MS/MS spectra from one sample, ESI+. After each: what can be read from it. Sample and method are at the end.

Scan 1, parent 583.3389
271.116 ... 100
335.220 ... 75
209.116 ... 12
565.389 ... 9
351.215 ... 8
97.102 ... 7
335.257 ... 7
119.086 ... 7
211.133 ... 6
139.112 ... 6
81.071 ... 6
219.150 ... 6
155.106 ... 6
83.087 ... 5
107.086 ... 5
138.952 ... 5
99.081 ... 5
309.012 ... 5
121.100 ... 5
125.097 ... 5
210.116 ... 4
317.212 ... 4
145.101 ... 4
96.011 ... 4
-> Small ions: 119.086 C9H11+, 107.086 C8H11+, 97.102 C7H13+, 83.087 C6H11+, 81.071 C6H9+. Eluted at 7.4 min.

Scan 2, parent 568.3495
550.341 ... 100 (C30H48NO8+)
240.122 ... 48
293.211 ... 46
378.228 ... 45 (C21H32NO5+)
380.206 ... 43
532.327 ... 41 (C30H46NO7+)
360.218 ... 38 (C21H30NO4+)
139.113 ... 33 (C9H15O+)
396.238 ... 32
496.300 ... 30
194.118 ... 29 (C11H16NO2+)
109.102 ... 28 (C8H13+)
514.314 ... 27 (C27H46O9+•)
342.210 ... 26
95.086 ... 26 (C7H11+)
137.097 ... 24 (C9H13O+)
93.071 ... 22 (C7H9+)
81.071 ... 22 (C6H9+)
324.218 ... 22 (C18H30NO4+)
119.086 ... 21 (C9H11+)
206.119 ... 20 (C12H16NO2+)
362.237 ... 19
111.081 ... 19 (C7H11O+)
97.102 ... 18 (C7H13+)
107.086 ... 18 (C8H11+)
532.058 ... 18
330.209 ... 18 (C20H28NO3+)
125.097 ... 18 (C8H13O+)
-> Tentative composition C30H50NO9+. Eluted at 7.5 min.

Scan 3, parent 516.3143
324.217 ... 100 (C18H30NO4+)
342.228 ... 79 (C18H32NO5+)
340.212 ... 41 (C18H30NO5+)
358.223 ... 36 (C18H32NO6+)
282.206 ... 33 (C16H28NO3+)
184.133 ... 30 (C10H18NO2+)
226.144 ... 28 (C12H20NO3+)
169.086 ... 27 (C9H13O3+)
95.086 ... 27 (C7H11+)
116.108 ... 26 (C6H14NO+)
310.201 ... 20 (C17H28NO4+)
328.213 ... 20 (C17H30NO5+)
172.133 ... 17 (C9H18NO2+)
141.091 ... 16 (C8H13O2+)
159.101 ... 15 (C8H15O3+)
109.102 ... 15 (C8H13+)
293.211 ... 14 (C18H29O3+)
182.154 ... 14 (C11H20NO+)
139.112 ... 14 (C9H15O+)
112.112 ... 12 (C7H14N+)
137.097 ... 11 (C9H13O+)
227.128 ... 11 (C12H19O4+)
170.118 ... 10 (C9H16NO2+)
237.149 ... 9 (C14H21O3+)
163.112 ... 9 (C11H15O+)
208.133 ... 8 (C12H18NO2+)
264.196 ... 8 (C16H26NO2+)
81.071 ... 8 (C6H9+)
-> Tentative composition C26H46NO9+. Eluted at 7.5 min.
Structure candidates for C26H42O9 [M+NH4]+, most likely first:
- Pseudomonic acid D, CC(=CC(=O)OCCCCC=CCCC(=O)O)CC1OCC(CC2OC2C(C)C(C)O)C(O)C1O, p=15%
- something else, p=85%

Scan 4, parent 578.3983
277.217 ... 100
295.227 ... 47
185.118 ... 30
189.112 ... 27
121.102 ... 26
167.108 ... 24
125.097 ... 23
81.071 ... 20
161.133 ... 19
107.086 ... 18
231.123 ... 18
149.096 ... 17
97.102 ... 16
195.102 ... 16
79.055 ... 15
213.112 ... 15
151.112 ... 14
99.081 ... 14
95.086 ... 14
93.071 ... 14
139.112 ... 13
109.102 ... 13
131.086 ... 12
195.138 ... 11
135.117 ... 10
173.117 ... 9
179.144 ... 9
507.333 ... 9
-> Small ions: 161.133 C12H17+, 135.117 C10H15+, 131.086 C10H11+, 125.097 C8H13O+, 121.102 C9H13+, 109.102 C8H13+, 107.086 C8H11+, 99.081 C6H11O+, 97.102 C7H13+, 95.086 C7H11+, 93.071 C7H9+, 81.071 C6H9+, 79.055 C6H7+. Eluted at 7.5 min.

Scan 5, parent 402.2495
270.207 ... 100 (C15H28NO3+)
116.107 ... 65 (C6H14NO+)
172.133 ... 41 (C9H18NO2+)
286.165 ... 36 (C14H24NO5+)
170.081 ... 18 (C8H12NO3+)
112.113 ... 15 (C7H14N+)
95.086 ... 11 (C7H11+)
188.092 ... 10 (C8H14NO4+)
128.071 ... 10 (C6H10NO2+)
109.102 ... 9 (C8H13+)
154.123 ... 9 (C9H16NO+)
137.096 ... 8 (C9H13O+)
210.185 ... 7
155.107 ... 7 (C9H15O2+)
99.081 ... 6 (C6H11O+)
268.156 ... 5 (C14H22NO4+)
126.092 ... 4 (C7H12NO+)
107.050 ... 4 (C7H7O+)
135.045 ... 4
88.040 ... 3
171.066 ... 3
93.071 ... 3
126.129 ... 3
226.144 ... 3
79.055 ... 2
173.118 ... 2
152.071 ... 2
153.055 ... 2
-> Tentative composition C20H36NO7+. Eluted at 7.5 min.

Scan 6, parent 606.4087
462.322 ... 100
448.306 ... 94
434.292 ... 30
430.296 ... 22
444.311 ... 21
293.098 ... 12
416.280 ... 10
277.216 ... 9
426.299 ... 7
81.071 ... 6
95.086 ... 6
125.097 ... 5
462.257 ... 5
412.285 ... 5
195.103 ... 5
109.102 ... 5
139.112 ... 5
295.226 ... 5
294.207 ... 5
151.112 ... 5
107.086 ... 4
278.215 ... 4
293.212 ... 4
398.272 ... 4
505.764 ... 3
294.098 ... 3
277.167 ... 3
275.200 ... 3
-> Small ions: 125.097 C8H13O+, 95.086 C7H11+, 81.071 C6H9+. Eluted at 7.6 min.

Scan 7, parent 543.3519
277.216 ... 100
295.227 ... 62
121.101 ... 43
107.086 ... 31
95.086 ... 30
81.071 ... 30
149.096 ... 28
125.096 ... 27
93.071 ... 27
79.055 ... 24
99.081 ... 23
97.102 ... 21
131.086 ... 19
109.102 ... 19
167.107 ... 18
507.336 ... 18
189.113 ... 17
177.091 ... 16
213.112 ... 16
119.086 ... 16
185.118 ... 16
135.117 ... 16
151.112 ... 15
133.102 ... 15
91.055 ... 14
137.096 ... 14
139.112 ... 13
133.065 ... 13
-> Small ions: 135.117 C10H15+, 133.102 C10H13+, 131.086 C10H11+, 121.101 C9H13+, 119.086 C9H11+, 109.102 C8H13+, 107.086 C8H11+, 99.081 C6H11O+, 97.102 C7H13+, 95.086 C7H11+, 93.071 C7H9+, 91.055 C7H7+, 81.071 C6H9+, 79.055 C6H7+. Candidate ion formulas, none certain: C29H51O9+, score 0.44. Eluted at 7.6 min.

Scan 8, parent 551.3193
471.309 ... 100 (C27H44NaO5+)
453.297 ... 98
533.306 ... 77
279.159 ... 45 (C14H24NaO4+)
295.150 ... 43 (C23H19+)
81.071 ... 33 (C6H9+)
223.145 ... 32
119.086 ... 30 (C9H11+)
179.107 ... 29 (C11H15O2+)
281.223 ... 25
125.096 ... 21 (C8H13O+)
79.055 ... 20 (C6H7+)
239.091 ... 19 (C10H16NaO5+)
475.207 ... 19
507.326 ... 19
95.086 ... 18 (C7H11+)
363.224 ... 18
393.275 ... 18
107.086 ... 18 (C8H11+)
313.775 ... 17
277.143 ... 17 (C14H22NaO4+)
137.097 ... 15 (C9H13O+)
131.086 ... 15 (C10H11+)
99.081 ... 15 (C6H11O+)
79.098 ... 13
-> Tentative composition C28H48NaO9+. Eluted at 7.6 min.

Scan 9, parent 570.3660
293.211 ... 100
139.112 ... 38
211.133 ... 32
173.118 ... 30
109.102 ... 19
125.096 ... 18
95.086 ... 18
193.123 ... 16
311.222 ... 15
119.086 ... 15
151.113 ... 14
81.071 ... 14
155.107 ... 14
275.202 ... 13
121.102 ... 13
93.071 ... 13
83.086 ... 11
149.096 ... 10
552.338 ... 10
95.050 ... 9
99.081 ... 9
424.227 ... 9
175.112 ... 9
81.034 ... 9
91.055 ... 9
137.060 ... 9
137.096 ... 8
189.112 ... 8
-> Small ions: 173.118 C9H17O3+, 151.113 C10H15O+, 121.102 C9H13+, 119.086 C9H11+, 109.102 C8H13+, 99.081 C6H11O+, 95.086 C7H11+, 95.050 C6H7O+, 93.071 C7H9+, 91.055 C7H7+, 83.086 C6H11+, 81.071 C6H9+, 81.034 C5H5O+. Candidate ion formulas, none certain: C30H52NO9+, score 0.40. Eluted at 7.6 min.

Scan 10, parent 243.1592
229.144 ... 100 (C12H21O4+)
147.117 ... 74 (C11H15+)
165.128 ... 35 (C11H17O+)
175.112 ... 17 (C12H15O+)
123.117 ... 14 (C9H15+)
81.071 ... 14 (C6H9+)
193.123 ... 14 (C12H17O2+)
157.101 ... 14 (C12H13+)
105.070 ... 13 (C8H9+)
119.086 ... 10 (C9H11+)
121.102 ... 9 (C9H13+)
91.055 ... 8 (C7H7+)
211.133 ... 8 (C12H19O3+)
226.081 ... 6
133.101 ... 6 (C10H13+)
97.066 ... 4 (C6H9O+)
107.086 ... 4
109.065 ... 3
93.071 ... 3
95.050 ... 3
95.086 ... 2
109.102 ... 2
149.097 ... 2
183.138 ... 2
129.070 ... 2
113.060 ... 2
79.055 ... 2
99.081 ... 1
-> Tentatively the lipid FA 12:2;O2 methyl ester (C13H22O4, [M+H]+). Eluted at 7.7 min.

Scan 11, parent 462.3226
290.212 ... 100 (C18H28NO2+)
462.324 ... 16 (precursor)
272.201 ... 10 (C18H26NO+)
150.128 ... 5 (C10H16N+)
304.227 ... 4 (C19H30NO2+)
139.076 ... 2
444.238 ... 1
95.086 ... 1
189.113 ... 1
99.081 ... 1
97.065 ... 1
-> Tentative composition C27H44NO5+. Eluted at 7.7 min.

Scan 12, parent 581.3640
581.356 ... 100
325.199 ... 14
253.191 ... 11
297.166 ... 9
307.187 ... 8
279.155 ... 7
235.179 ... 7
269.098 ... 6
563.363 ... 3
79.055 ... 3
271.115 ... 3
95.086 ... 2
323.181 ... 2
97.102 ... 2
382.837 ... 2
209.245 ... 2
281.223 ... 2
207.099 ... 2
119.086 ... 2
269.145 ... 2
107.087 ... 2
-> Small ions: 119.086 C9H11+, 107.087 C8H11+, 97.102 C7H13+, 95.086 C7H11+, 79.055 C6H7+. Eluted at 7.7 min.

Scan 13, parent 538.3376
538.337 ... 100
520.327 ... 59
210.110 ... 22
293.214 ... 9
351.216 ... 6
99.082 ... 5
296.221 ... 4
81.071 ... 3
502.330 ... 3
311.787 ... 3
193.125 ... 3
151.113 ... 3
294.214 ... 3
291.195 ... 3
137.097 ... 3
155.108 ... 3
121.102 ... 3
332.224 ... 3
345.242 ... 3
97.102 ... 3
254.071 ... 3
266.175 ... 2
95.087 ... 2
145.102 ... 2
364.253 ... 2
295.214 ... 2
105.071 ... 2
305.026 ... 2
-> Mass differences fit H2O to 520.327. Small ions: 151.113 C10H15O+, 99.082 C6H11O+, 81.071 C6H9+. Eluted at 7.8 min.

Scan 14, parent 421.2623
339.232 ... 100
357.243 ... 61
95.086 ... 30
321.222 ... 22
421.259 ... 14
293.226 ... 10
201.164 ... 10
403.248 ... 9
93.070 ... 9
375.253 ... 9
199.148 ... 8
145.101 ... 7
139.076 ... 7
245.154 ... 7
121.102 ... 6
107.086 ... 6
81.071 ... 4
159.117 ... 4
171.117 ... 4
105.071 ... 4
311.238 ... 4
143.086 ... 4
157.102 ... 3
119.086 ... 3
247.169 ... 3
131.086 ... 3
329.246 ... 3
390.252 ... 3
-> Small ions: 145.101 C11H13+, 121.102 C9H13+, 107.086 C8H11+, 95.086 C7H11+, 93.070 C7H9+. Candidate ion formulas, none certain: C24H38ClN2O2+, score 0.36. Eluted at 7.8 min.

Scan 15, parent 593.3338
180.102 ... 100 (C10H14NO2+)
303.171 ... 50 (C17H23N2O3+)
593.329 ... 17 (precursor)
124.076 ... 9 (C7H10NO+)
468.250 ... 8 (C26H34N3O5+)
344.173 ... 7
281.222 ... 6
343.166 ... 5 (C19H23N2O4+)
575.319 ... 5
138.092 ... 2
81.071 ... 1
95.050 ... 1
263.213 ... 1
575.428 ... 1
166.087 ... 1
409.922 ... 1
-> Tentatively Urobilinogen, CCC1=C(C)C(Cc2[nH]c(Cc3[nH]c(CC4NC(=O)C(C)=C4CC)c(C)c3CCC(=O)O)c(CCC(=O)O)c2C)NC1=O (C33H44N4O6, [M+H]+). Class: Tetrapyrroles and derivatives. Eluted at 7.9 min.
Structure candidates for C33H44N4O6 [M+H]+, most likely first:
- Urobilinogen, CCC1=C(C)C(Cc2[nH]c(Cc3[nH]c(CC4NC(=O)C(C)=C4CC)c(C)c3CCC(=O)O)c(CCC(=O)O)c2C)NC1=O, p=70%
- CCC1=C(C)C(Cc2[nH]c(Cc3[nH]c(CC4NC(=O)C(CC)=C4C)c(C)c3CCC(=O)O)c(CCC(=O)O)c2C)NC1=O, p=6%
- something else, p=24%

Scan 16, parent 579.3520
579.349 ... 100 (precursor)
561.344 ... 15 (C30H50NaO8+)
481.332 ... 11
335.220 ... 7 (C18H32NaO4+)
499.338 ... 5
543.335 ... 4
293.211 ... 3
267.120 ... 3
323.185 ... 3 (C16H28NaO5+)
428.872 ... 3
542.809 ... 2
109.858 ... 2
99.081 ... 2 (C6H11O+)
107.086 ... 2 (C8H11+)
81.071 ... 2 (C6H9+)
95.086 ... 2 (C7H11+)
-> Ion C30H52NaO9+, likely [M+Na]+ of C30H52O9; structure open. This scan alone may not settle the call. Eluted at 8.1 min.

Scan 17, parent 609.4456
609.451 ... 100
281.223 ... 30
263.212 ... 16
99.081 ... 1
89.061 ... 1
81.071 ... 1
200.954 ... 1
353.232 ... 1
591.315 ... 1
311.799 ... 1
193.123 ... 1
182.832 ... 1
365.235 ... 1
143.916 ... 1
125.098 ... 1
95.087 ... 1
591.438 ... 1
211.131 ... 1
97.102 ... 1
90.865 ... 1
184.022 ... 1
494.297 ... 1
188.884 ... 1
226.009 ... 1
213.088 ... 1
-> Candidate ion formulas, none certain: C34H61N2O7+, score 0.33. Eluted at 8.2 min.

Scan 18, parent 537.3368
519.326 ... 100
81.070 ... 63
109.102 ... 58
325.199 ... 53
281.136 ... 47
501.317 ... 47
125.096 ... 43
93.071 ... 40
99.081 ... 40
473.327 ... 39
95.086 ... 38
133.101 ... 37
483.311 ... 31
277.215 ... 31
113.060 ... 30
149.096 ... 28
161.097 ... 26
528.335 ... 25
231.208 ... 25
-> Mass differences fit H2O to 519.326, 2 H2O to 501.317. Candidate ion formulas, none certain: C29H49N2O5S+, score 0.88. Under C29H49N2O5S+: peaks explained: 519.326 C29H47N2O4S+, 501.317 C29H45N2O3S+, 473.327 C29H45O5+, 281.136 C19H21S+, 277.215 C13H29N2O4+, 231.208 C12H27N2O2+, 161.097 C11H13O+, 149.096 C10H13O+, 133.101 C10H13+, 125.096 C8H13O+, 113.060 C6H9O2+, 109.102 C8H13+, 99.081 C6H11O+, 95.086 C7H11+, 93.071 C7H9+, 81.070 C6H9+. Eluted at 8.3 min.

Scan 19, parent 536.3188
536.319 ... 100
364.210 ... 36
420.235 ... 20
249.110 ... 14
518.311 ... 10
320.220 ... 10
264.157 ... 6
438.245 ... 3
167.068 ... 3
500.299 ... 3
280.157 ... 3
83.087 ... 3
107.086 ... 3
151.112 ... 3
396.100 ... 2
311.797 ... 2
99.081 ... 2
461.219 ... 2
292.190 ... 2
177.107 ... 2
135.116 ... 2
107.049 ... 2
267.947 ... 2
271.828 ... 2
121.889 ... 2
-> Mass differences fit H2O to 518.311. Small ions: 107.086 C8H11+, 99.081 C6H11O+, 83.087 C6H11+. Candidate ion formulas, none certain: C24H46N3O10+, score 0.20. Eluted at 8.4 min.

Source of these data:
Organism: Mus musculus
MS platform: Q Exactive
Sample: method: C18 reverse phase, positive ESI, Q Exactive; health: healthy; extract: methanol-water (4:1); material: feces
Data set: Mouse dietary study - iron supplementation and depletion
